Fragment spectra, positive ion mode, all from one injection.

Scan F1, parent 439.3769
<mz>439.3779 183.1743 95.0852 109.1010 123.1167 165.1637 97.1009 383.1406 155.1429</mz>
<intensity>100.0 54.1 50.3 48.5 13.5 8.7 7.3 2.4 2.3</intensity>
<label>"precursor" "C12H23O+" "C7H11+" "C8H13+" "C9H15+" "C12H21+" "C7H13+" "" "C10H19O+"</label>
Assignment: Tentative composition C27H51O4+. Observed at 25.4 min.

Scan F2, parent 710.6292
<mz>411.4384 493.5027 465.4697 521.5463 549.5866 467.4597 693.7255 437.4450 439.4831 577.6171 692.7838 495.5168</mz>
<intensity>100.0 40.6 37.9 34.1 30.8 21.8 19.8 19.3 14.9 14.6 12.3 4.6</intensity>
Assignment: Composition C43H84NO6+; not identified further. A better scan would help confirm this. Observed at 25.5 min.

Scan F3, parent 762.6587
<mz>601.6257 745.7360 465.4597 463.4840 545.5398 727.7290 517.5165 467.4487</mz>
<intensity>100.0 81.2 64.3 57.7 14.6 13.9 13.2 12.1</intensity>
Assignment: Composition C47H88NO6+; not identified further. A better scan would help confirm this. Observed at 25.5 min.

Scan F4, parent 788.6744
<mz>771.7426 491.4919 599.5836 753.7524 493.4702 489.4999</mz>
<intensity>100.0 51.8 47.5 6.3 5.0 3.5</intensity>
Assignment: Composition C49H90NO6+; not identified further. A better scan would help confirm this. Some main peaks are unassigned, so the spectrum may be mixed. Observed at 25.6 min.

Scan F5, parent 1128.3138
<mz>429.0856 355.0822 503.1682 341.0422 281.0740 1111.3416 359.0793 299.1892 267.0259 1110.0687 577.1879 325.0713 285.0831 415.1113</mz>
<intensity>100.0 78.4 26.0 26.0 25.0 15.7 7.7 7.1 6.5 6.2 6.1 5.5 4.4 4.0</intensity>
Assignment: Reads as siloxane background ion. A better scan would help confirm this. Observed at 25.6 min.

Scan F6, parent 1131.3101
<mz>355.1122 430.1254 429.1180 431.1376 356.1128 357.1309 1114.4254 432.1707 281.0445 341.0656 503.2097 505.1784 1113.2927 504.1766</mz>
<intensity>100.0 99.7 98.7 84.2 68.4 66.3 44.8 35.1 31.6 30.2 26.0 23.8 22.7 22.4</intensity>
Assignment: Reads as siloxane background ion. A better scan would help confirm this. Observed at 25.6 min.

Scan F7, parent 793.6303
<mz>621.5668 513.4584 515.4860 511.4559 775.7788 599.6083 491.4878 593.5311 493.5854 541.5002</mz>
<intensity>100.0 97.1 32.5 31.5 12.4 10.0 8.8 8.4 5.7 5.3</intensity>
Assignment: Composition C49H86NaO6+; not identified further. A better scan would help confirm this. Observed at 25.6 min.

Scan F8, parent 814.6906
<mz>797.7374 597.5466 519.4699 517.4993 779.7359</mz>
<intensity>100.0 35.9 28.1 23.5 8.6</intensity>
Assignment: Composition C51H92NO6+; not identified further. A better scan would help confirm this. Some main peaks are unassigned, so the spectrum may be mixed. Observed at 25.7 min.

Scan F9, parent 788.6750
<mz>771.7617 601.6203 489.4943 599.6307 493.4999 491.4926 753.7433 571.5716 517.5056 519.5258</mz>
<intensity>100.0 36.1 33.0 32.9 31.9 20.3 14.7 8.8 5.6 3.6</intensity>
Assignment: Composition C49H90NO6+; not identified further. A better scan would help confirm this. Observed at 25.8 min.

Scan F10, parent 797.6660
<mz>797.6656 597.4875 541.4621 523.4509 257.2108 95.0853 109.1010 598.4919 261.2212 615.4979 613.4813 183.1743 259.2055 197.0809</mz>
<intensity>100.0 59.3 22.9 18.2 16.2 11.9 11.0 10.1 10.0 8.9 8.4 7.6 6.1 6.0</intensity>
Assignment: Low-mass fragments fit 109.1010 C8H13+, 95.0853 C7H11+. Observed at 25.8 min.

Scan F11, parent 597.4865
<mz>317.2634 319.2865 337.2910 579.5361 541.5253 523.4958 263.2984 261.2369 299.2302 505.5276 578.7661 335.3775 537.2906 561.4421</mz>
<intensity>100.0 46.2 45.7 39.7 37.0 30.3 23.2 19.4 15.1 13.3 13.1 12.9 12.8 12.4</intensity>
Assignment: Composition C39H65O4+; not identified further. A better scan would help confirm this. Observed at 25.8 min.

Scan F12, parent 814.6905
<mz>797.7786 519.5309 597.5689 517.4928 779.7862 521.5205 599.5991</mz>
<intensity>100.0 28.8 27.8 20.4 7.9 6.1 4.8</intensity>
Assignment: Composition C51H92NO6+; not identified further. A better scan would help confirm this. Some main peaks are unassigned, so the spectrum may be mixed. Observed at 25.9 min.

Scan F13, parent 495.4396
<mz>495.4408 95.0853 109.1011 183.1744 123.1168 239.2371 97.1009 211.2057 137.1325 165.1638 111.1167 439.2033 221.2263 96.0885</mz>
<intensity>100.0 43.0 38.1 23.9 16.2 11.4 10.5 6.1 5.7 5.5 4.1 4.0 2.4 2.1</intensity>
<label>"precursor" "C7H11+" "C8H13+" "C12H23O+" "C9H15+" "C16H31O+" "C7H13+" "C14H27O+" "C10H17+" "C12H21+" "C8H15+" "" "C16H29+" ""</label>
Assignment: Tentative composition C31H59O4+. Observed at 26.0 min.

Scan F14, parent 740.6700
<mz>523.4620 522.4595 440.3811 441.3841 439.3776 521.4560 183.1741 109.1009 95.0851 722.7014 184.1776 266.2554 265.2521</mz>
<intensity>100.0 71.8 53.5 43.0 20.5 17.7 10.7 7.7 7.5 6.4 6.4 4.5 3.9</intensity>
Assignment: Low-mass fragments fit 109.1009 C8H13+, 95.0851 C7H11+. Observed at 26.0 min.

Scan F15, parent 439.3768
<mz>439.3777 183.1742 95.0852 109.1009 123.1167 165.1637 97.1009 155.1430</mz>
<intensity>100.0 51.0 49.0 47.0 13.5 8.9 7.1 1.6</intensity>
<label>"precursor" "C12H23O+" "C7H11+" "C8H13+" "C9H15+" "C12H21+" "C7H13+" ""</label>
Assignment: Tentative composition C27H51O4+. Observed at 26.0 min.

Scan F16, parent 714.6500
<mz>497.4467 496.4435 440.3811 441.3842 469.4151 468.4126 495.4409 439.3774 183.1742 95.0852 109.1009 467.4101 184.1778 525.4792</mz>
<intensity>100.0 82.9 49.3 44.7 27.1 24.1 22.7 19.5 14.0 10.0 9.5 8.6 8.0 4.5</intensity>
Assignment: Tentative composition C43H86NO6+. What was isolated is the M+2 isotope of that ion. Observed at 26.0 min.

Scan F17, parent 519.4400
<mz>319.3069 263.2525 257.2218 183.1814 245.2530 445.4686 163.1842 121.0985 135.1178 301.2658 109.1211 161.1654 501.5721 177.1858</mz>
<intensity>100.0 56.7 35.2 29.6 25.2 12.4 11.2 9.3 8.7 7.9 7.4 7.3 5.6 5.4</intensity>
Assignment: Composition C33H59O4+; not identified further. A better scan would help confirm this. Observed at 26.1 min.

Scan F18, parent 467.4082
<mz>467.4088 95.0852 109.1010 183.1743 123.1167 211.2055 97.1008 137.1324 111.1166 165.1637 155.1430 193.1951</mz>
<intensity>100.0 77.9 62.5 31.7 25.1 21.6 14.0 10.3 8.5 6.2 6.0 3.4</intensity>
<label>"precursor" "C7H11+" "C8H13+" "C12H23O+" "C9H15+" "C14H27O+" "C7H13+" "C10H17+" "C8H15+" "C12H21+" "C10H19O+" "C14H25+"</label>
Assignment: Tentative composition C29H55O4+. Observed at 26.2 min.

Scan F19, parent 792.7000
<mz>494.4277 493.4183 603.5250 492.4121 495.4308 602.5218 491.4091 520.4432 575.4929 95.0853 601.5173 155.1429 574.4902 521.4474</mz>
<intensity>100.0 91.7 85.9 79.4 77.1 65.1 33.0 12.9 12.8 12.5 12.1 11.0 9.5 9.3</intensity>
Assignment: Low-mass fragments fit 155.1429 C10H19O+, 95.0853 C7H11+. Observed at 26.2 min.

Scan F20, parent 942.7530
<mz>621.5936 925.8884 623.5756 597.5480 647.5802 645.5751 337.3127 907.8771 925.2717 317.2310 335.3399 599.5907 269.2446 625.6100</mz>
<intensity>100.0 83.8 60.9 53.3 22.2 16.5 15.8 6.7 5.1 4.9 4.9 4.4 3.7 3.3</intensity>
<label>"C44H77O+" "" "C43H75O2+" "C40H71NO2+•" "" "" "" "" "" "C17H33O5+" "" "" "" ""</label>
Assignment: Tentative composition C61H100NO6+. Observed at 26.2 min.

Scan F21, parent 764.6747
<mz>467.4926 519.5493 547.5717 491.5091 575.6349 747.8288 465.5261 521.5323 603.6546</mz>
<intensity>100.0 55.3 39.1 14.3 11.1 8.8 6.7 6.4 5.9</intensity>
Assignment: Composition C47H90NO6+; not identified further. A better scan would help confirm this. Observed at 26.2 min.

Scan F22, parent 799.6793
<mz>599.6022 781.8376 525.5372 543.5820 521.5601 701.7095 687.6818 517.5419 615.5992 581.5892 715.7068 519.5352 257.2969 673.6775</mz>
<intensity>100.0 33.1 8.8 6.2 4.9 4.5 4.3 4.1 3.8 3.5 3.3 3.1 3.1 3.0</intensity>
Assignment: Tentative composition C51H91O6+. A better scan would help confirm this. Observed at 26.3 min.

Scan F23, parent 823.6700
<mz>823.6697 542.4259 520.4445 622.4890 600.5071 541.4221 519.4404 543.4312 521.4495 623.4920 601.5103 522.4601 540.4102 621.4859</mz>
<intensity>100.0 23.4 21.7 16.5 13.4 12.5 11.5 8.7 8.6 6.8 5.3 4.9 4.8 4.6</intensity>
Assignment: No annotation. Observed at 26.3 min.

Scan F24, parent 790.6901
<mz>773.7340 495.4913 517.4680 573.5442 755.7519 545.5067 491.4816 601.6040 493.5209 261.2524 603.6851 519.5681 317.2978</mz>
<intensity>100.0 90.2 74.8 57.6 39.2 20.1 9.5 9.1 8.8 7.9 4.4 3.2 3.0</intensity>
<label>"" "C36H63+" "" "C35H73O5+" "" "" "C33H63O2+" "" "" "" "" "" ""</label>
Assignment: Tentative composition C49H92NO6+. A better scan would help confirm this. Observed at 26.3 min.

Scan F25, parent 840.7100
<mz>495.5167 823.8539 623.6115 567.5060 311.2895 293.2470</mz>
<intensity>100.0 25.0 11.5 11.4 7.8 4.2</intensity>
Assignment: Composition C53H94NO6+; not identified further. A better scan would help confirm this. Observed at 26.4 min.

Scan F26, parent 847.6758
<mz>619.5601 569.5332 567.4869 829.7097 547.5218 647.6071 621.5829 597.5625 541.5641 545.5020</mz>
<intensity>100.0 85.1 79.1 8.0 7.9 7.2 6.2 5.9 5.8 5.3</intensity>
<label>"C38H76NaO4+" "" "" "" "" "C44H80NaO+" "C40H77O4+" "C41H73O2+" "" ""</label>
Assignment: C53H92NaO6+; most likely C53H92O6 as [M+Na]+. No structure assigned. A better scan would help confirm this. Observed at 26.4 min.

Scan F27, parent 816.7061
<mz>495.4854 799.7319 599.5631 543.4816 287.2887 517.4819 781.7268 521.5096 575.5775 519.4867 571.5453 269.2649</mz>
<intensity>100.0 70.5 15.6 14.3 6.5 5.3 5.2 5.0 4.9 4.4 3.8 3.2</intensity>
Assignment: Tentative composition C51H94NO6+. A better scan would help confirm this. Observed at 26.5 min.

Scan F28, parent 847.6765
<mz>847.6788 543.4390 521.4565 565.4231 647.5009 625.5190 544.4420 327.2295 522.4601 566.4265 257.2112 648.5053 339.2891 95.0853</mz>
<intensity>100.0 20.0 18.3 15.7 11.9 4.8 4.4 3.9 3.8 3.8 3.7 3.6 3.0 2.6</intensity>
<label>"precursor" "" "C33H61O4+" "" "C41H68NaO4+" "C41H69O4+" "" "C20H32NaO2+" "" "" "C15H29O3+" "" "C21H39O3+" "C7H11+"</label>
Assignment: C53H92NaO6+; most likely C53H92O6 as [M+Na]+. No structure assigned. Class: Glycerolipids. Observed at 26.6 min.

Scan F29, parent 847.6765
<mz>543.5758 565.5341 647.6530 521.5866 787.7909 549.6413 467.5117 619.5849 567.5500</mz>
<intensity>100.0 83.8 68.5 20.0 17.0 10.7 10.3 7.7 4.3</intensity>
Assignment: Composition C53H92NaO6+; not identified further. A better scan would help confirm this. Observed at 26.6 min.

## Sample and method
Organism or sample type: Homo sapiens
Instrument: LTQ Velos ETD
Material: blood plasma
Method: LC-MS/MS lipidomics, positive mode
Dataset: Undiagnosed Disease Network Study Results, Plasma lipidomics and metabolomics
